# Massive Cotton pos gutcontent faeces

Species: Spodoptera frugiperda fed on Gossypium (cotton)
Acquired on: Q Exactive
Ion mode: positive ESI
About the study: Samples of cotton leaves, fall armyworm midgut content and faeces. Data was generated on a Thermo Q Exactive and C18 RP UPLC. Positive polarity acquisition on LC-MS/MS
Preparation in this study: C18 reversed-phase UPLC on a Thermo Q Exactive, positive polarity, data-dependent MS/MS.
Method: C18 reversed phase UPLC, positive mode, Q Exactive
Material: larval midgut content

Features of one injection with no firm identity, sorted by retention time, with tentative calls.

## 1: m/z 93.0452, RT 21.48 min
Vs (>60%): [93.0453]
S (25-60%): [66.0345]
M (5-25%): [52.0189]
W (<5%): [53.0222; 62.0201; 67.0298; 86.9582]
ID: Neutral losses: HCN to 66.0345. C5H5N2+; most likely C5H4N2 as [M+H]+. No structure assigned. (p = 0.85)

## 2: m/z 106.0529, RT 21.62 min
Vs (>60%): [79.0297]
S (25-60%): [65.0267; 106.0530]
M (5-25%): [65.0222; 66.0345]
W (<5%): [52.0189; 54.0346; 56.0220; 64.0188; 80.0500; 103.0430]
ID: By mass alone: 79.0297 C4H3N2+, 66.0345 C4H4N+.

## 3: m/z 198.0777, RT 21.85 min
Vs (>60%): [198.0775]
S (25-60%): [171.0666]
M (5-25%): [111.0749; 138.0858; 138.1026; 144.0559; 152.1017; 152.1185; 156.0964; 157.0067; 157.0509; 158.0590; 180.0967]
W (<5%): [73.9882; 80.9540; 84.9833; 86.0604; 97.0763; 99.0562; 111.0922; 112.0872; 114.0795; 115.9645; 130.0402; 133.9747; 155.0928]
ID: Neutral losses: HCN to 171.0666. By mass alone: 144.0559 C8H6N3+, 138.1026 C7H12N3+, 130.0402 C7H4N3+, 112.0872 C5H10N3+, 97.0763 C5H9N2+, 86.0604 C4H8NO+.

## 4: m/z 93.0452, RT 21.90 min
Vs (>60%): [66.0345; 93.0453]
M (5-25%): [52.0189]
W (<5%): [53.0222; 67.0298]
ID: Neutral losses: HCN to 66.0345. C5H5N2+; most likely C5H4N2 as [M+H]+. No structure assigned. (p = 0.85)

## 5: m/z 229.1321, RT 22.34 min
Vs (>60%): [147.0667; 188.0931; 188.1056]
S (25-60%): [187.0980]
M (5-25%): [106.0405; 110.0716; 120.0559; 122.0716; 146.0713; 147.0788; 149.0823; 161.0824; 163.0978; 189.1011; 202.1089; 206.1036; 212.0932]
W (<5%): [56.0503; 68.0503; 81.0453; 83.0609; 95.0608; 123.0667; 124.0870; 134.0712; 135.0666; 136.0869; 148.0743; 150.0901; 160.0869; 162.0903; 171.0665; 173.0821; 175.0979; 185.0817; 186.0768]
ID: By mass alone: 161.0824 C8H9N4+.

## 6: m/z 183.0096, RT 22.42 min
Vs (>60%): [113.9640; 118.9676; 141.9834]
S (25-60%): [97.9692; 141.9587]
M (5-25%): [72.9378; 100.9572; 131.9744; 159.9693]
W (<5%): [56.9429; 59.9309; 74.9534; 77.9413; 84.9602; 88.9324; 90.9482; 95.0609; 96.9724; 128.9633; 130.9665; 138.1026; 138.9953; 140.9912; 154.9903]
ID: Likely inorganic or metal-containing ion. (p = 0.80)

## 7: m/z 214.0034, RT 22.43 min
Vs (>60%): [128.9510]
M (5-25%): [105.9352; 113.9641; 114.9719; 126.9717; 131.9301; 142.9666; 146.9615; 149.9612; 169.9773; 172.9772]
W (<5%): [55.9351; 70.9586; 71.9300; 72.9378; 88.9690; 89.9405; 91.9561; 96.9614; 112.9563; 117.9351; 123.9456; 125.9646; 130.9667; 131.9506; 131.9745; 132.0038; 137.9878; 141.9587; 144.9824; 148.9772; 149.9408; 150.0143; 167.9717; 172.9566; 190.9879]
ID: Likely inorganic or metal-containing ion. (p = 0.80)

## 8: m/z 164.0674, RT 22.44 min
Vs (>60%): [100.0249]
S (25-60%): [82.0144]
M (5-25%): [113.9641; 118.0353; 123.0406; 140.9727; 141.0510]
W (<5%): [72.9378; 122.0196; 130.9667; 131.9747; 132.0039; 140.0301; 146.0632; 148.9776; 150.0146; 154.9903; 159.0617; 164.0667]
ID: Probably not a sample metabolite as such: magnesium adduct ion, MgC6H10N3O+. (p = 0.56)

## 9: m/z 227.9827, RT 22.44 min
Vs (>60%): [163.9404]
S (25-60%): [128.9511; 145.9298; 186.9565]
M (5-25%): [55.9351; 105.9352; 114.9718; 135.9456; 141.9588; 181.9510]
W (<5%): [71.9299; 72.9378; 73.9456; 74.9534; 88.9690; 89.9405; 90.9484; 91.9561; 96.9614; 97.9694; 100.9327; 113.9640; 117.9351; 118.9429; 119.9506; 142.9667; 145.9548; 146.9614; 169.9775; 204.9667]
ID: Likely inorganic or metal-containing ion. (p = 0.80)

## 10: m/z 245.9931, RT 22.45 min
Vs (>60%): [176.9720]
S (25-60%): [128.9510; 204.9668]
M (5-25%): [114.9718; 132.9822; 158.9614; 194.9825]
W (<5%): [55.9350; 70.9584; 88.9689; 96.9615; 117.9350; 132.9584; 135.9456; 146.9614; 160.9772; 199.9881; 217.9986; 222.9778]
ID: Likely inorganic or metal-containing ion. (p = 0.80)

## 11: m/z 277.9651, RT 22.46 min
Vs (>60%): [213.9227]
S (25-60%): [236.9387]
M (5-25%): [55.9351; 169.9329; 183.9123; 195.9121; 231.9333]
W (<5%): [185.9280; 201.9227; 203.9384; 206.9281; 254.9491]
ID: Likely inorganic or metal-containing ion. (p = 0.80)

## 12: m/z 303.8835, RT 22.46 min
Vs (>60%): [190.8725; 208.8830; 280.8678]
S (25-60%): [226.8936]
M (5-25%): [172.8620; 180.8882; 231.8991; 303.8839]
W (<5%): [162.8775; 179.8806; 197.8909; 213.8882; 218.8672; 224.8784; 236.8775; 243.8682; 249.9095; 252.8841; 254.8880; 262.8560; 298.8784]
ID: Likely inorganic or metal-containing ion. (p = 0.80)

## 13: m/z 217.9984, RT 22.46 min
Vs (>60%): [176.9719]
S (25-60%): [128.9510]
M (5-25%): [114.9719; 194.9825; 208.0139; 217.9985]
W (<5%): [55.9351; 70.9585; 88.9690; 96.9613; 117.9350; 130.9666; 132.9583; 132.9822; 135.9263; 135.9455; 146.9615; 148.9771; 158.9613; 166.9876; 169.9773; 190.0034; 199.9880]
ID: Likely inorganic or metal-containing ion. (p = 0.80)

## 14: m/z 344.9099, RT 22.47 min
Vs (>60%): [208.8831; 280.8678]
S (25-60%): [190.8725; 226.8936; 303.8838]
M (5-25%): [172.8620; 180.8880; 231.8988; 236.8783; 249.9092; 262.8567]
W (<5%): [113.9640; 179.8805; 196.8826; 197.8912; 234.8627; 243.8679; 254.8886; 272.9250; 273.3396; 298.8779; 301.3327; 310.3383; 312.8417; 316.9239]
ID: Likely inorganic or metal-containing ion. (p = 0.80)

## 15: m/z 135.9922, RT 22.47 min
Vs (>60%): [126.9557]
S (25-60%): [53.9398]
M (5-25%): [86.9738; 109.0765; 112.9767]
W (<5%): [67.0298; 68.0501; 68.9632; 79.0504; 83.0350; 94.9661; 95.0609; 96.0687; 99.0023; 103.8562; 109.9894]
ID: Likely inorganic or metal-containing ion. (p = 0.80)

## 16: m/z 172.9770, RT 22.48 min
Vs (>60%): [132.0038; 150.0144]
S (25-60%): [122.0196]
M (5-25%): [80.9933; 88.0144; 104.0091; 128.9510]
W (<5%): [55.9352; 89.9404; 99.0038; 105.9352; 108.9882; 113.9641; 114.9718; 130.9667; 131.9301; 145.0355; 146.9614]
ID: Likely inorganic or metal-containing ion. A better scan would help confirm this. (p = 0.78)
